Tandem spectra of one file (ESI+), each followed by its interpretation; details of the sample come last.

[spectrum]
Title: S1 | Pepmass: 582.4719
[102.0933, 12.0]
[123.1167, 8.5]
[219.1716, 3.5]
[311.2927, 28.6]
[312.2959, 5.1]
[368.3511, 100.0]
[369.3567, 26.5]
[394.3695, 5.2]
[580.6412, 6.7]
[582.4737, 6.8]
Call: Tentative composition C34H64NO6+. This scan alone may not settle the call. RT 469 s.
Fragment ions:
- 582.4737 = C34H64NO6+ precursor
- 394.3695 = C25H48NO2+
- 368.3511 = C23H46NO2+
- 123.1167 = C9H15+

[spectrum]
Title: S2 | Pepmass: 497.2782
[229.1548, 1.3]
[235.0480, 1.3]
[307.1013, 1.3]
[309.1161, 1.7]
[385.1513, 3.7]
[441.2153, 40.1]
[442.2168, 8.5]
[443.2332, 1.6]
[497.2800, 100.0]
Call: [M+H]+ of C24H40N4O5S; best candidate, uncertain: Cc1c(C)c(S(=O)(=O)NC(N)=NCCCC(N)C(=O)OC(C)(C)C)c(C)c2c1OC(C)(C)CC2. This scan alone may not settle the call. RT 420 s.
Fragment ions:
- 497.2800 = C24H41N4O5S+ precursor
- 443.2332 = C20H35N4O5S+
- 441.2153 = C20H33N4O5S+
- 309.1161 = C16H21O4S+
Chance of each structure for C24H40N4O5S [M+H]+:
- Cc1c(C)c(S(=O)(=O)NC(N)=NCCCC(N)C(=O)OC(C)(C)C)c(C)c2c1OC(C)(C)CC2: 0.53
- other: 0.47

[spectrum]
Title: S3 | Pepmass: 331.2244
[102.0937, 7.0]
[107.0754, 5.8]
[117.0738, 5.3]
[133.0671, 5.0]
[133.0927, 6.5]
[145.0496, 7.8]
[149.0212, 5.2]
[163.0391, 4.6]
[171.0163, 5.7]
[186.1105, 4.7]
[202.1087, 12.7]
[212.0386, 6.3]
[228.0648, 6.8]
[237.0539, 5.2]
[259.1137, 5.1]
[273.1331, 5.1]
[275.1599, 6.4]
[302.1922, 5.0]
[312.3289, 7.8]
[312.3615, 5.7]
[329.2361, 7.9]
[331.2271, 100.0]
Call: Ion formula C19H32NaO3+; adduct and structure open. Another ion of the same compound would help confirm this. RT 424 s.

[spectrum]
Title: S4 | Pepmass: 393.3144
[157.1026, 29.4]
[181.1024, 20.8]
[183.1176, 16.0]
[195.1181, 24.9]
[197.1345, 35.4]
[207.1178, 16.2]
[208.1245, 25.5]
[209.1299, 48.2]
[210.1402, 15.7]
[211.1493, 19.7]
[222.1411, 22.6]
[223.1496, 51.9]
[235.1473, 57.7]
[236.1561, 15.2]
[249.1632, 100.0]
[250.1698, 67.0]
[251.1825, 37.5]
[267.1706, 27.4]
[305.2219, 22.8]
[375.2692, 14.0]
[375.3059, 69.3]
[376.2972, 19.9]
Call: Tentative composition C28H41O+. RT 448 s.
Fragment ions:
- 375.3059 = C28H39+
- 249.1632 = C19H21+
- 236.1561 = C18H20+•
- 223.1496 = C17H19+
- 222.1411 = C17H18+•
- 211.1493 = C16H19+
- 210.1402 = C16H18+•
- 208.1245 = C16H16+•
- 207.1178 = C16H15+
- 197.1345 = C15H17+
- 195.1181 = C15H15+
- 183.1176 = C14H15+
- 181.1024 = C14H13+
- 157.1026 = C12H13+

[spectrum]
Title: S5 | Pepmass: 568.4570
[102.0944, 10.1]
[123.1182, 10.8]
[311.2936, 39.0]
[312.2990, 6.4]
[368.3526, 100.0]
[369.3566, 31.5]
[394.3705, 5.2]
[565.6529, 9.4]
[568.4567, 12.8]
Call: Ion C33H62NO6+, likely [M+H]+ of C33H61NO6; structure open. RT 445 s.
Fragment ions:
- 568.4567 = C33H62NO6+ precursor
- 394.3705 = C25H48NO2+
- 368.3526 = C23H46NO2+
- 311.2936 = C20H39O2+
- 123.1182 = C9H15+
Chance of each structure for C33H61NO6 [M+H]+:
- CCCCCCCCCCCCCCCCCC(=O)OCCN1C(C)(C)CC(OC(=O)CCC(=O)O)CC1(C)C (in silico): 0.21
- other: 0.79

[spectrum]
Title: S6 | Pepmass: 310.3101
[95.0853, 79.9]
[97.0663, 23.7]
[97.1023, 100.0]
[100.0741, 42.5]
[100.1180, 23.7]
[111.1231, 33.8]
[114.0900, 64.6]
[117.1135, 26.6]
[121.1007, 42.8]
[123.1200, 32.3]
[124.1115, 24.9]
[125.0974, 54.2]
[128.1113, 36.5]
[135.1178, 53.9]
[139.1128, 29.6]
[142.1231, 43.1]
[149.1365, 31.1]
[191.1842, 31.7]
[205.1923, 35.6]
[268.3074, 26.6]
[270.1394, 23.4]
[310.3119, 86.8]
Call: Probably FA 20:1 amide, C20H39NO, as [M+H]+. RT 474 s.

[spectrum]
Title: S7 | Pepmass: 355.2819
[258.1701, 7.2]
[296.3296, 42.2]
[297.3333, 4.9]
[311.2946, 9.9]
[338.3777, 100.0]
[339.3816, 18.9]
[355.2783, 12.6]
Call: Tentative composition C21H39O4+. This scan alone may not settle the call. Much of the strong signal is not assigned to this ion. RT 425 s.

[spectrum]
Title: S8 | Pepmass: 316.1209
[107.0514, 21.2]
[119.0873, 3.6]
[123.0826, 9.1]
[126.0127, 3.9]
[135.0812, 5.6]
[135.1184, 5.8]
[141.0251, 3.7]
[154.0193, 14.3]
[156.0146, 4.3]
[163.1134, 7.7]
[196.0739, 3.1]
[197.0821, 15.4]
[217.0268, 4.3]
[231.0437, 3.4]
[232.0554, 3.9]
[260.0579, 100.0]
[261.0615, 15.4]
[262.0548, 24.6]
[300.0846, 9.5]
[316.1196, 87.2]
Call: Small ions: 163.1134 C11H15O+, 135.1184 C10H15+. Formula: undetermined. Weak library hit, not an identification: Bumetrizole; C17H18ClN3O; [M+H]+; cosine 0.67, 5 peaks. RT 491 s.

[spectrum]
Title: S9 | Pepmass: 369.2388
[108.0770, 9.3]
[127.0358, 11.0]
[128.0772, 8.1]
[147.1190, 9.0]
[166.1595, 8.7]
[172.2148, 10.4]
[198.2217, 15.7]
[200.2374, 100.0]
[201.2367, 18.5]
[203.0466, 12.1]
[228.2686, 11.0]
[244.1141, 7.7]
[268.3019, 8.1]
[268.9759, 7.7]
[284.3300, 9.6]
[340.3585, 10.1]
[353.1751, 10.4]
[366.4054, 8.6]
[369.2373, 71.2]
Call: Ion formula C22H34NaO3+; adduct and structure open. Another ion of the same compound would help confirm this. RT 466 s.

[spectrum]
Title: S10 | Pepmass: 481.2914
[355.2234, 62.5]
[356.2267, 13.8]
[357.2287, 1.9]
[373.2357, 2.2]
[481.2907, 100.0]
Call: Ion C28H42NaO5+, likely [M+Na]+ of C28H42O5; structure open. This scan alone may not settle the call. RT 437 s.
Fragment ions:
- 481.2907 = C28H42NaO5+ precursor
- 355.2234 = C21H32NaO3+
Chance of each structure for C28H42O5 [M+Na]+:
- Chaxine B, CC(C)C(C)C=CC(C)C1CCC2C(=CC(=O)OC3(C)CCC(O)CC3=O)C(=O)CCC21C: 0.29
- other: 0.71

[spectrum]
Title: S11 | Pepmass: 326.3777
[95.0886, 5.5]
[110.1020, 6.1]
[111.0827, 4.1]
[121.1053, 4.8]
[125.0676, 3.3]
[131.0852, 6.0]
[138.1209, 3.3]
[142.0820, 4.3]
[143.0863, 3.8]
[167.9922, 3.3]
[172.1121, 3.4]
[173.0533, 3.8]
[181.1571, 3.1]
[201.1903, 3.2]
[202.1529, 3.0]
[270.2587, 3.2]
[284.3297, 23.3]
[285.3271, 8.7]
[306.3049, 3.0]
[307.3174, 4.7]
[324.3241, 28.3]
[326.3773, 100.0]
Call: Tentative composition C22H48N+. RT 496 s.

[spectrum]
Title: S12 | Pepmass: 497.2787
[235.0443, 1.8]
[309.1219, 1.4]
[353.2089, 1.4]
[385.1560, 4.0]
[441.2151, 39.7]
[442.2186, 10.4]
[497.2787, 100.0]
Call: [M+H]+ of C24H40N4O5S; best candidate, uncertain: Cc1c(C)c(S(=O)(=O)NC(N)=NCCCC(N)C(=O)OC(C)(C)C)c(C)c2c1OC(C)(C)CC2. This scan alone may not settle the call. RT 421 s.
Fragment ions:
- 497.2787 = C24H41N4O5S+ precursor
- 441.2151 = C20H33N4O5S+
- 385.1560 = C16H25N4O5S+
- 235.0443 = C12H11O3S+
Chance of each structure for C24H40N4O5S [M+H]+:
- Cc1c(C)c(S(=O)(=O)NC(N)=NCCCC(N)C(=O)OC(C)(C)C)c(C)c2c1OC(C)(C)CC2: 0.54
- other: 0.46

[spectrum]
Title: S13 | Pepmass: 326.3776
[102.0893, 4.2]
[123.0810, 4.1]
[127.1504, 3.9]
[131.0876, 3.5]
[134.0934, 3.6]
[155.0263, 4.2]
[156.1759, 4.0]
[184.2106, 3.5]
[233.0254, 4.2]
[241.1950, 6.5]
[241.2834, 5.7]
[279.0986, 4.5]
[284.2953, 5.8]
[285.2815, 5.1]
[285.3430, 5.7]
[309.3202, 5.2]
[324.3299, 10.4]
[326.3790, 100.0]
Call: Tentative composition C22H48N+. This scan alone may not settle the call. RT 498 s.

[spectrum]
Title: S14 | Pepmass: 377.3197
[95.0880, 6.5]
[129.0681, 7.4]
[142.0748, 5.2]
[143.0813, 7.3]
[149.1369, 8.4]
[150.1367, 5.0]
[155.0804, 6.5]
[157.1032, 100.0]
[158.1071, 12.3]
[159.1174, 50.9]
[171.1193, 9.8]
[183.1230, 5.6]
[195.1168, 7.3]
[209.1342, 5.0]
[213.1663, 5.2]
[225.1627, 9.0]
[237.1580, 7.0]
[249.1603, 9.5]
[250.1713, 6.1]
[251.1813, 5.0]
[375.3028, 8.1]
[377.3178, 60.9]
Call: Small ions: 159.1174 C12H15+, 143.0813 C6H11N2O2+. Formula: undetermined. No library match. RT 484 s.

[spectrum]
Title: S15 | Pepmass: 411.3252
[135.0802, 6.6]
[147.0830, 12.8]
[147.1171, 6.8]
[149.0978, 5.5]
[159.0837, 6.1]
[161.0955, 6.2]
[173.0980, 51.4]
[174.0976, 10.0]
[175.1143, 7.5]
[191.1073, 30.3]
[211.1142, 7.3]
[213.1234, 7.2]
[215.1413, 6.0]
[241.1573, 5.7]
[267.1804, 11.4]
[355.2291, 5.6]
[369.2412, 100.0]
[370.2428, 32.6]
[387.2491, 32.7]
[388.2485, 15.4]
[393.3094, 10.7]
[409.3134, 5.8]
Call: Tentative composition C28H43O2+. This scan alone may not settle the call. Much of the strong signal is not assigned to this ion. RT 467 s.

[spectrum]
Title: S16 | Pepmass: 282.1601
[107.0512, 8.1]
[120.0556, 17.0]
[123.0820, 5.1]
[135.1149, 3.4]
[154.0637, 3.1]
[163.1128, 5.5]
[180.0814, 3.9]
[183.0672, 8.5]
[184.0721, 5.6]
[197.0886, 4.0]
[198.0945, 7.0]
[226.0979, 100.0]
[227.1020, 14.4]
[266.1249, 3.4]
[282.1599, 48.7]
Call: Ion C17H20N3O+, likely [M+H]+ of C17H19N3O; structure open. This scan alone may not settle the call. RT 470 s.
Fragment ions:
- 282.1599 = C17H20N3O+ precursor
- 226.0979 = C13H12N3O+
- 163.1128 = C11H15O+
- 120.0556 = C6H6N3+

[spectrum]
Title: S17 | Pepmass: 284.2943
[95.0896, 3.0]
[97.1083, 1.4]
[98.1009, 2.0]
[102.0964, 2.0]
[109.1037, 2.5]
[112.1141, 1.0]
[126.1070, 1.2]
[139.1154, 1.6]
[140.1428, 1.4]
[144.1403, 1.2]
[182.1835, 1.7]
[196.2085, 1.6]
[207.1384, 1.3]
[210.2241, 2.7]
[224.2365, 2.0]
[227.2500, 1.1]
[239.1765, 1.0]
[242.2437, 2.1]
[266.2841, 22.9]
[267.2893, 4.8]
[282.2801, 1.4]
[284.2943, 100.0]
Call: Ion C18H38NO+, likely [M+H]+ of C18H37NO; structure open. This scan alone may not settle the call. RT 507 s.
Fragment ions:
- 284.2943 = C18H38NO+ precursor
- 266.2841 = C18H36N+
- 140.1428 = C9H18N+

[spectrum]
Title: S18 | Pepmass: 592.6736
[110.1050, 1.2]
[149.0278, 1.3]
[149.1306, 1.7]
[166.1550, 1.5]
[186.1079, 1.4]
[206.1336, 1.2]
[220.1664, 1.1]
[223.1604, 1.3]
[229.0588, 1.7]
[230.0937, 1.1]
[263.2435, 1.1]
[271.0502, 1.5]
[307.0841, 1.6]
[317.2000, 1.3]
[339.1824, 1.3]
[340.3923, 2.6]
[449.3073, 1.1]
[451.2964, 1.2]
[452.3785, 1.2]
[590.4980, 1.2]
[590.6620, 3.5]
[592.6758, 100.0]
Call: Ion formula C41H86N+; adduct and structure open. This scan alone may not settle the call. RT 458 s.

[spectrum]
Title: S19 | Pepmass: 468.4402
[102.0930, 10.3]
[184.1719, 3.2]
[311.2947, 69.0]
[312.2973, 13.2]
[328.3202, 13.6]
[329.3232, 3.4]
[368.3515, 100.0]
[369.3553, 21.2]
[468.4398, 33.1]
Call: Tentatively CCCCCCCCCCCCCCCCCC(=O)OCCN1C(C)(C)CC(O)CC1(C)C or a related isomer (C29H57NO3, [M+H]+). Likely class: Fatty Acyls. RT 438 s.
Fragment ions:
- 468.4398 = C29H58NO3+ precursor
- 368.3515 = C23H46NO2+
- 328.3202 = C20H42NO2+
- 311.2947 = C20H39O2+
Chance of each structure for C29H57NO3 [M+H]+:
- CCCCCCCCCCCCCCCCCC(=O)OCCN1C(C)(C)CC(O)CC1(C)C: 0.63
- other: 0.37

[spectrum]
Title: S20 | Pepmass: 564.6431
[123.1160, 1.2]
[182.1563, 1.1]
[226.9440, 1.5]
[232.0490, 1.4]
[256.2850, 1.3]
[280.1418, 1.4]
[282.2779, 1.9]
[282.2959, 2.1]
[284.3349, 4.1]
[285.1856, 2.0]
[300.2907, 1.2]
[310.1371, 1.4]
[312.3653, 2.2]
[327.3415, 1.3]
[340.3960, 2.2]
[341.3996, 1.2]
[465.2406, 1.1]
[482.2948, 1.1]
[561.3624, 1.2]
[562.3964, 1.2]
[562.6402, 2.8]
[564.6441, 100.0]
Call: Tentative composition C39H82N+. RT 457 s.

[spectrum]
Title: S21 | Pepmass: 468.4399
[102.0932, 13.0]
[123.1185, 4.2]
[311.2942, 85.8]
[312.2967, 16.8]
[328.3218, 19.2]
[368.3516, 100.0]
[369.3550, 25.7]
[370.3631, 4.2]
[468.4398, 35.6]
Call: Tentatively CCCCCCCCCCCCCCCCCC(=O)OCCN1C(C)(C)CC(O)CC1(C)C or a related isomer (C29H57NO3, [M+H]+). RT 434 s.
Fragment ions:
- 468.4398 = C29H58NO3+ precursor
- 368.3516 = C23H46NO2+
- 328.3218 = C20H42NO2+
- 311.2942 = C20H39O2+
Chance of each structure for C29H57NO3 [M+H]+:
- CCCCCCCCCCCCCCCCCC(=O)OCCN1C(C)(C)CC(O)CC1(C)C: 0.63
- other: 0.37

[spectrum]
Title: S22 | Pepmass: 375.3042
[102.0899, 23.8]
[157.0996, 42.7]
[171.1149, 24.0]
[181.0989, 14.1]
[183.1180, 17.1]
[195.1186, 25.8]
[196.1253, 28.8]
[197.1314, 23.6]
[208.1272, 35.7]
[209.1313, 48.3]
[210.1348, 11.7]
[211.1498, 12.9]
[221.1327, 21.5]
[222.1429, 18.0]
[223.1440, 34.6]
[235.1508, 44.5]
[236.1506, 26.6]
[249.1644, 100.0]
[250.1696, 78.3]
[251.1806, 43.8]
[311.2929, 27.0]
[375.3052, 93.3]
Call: Tentative composition C28H39+. This scan alone may not settle the call. RT 448 s.

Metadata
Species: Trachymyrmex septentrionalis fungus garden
Instrument: maXis
Method: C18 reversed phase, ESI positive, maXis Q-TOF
Extract: dichloromethane:methanol 2:1
Material: fungus garden
Data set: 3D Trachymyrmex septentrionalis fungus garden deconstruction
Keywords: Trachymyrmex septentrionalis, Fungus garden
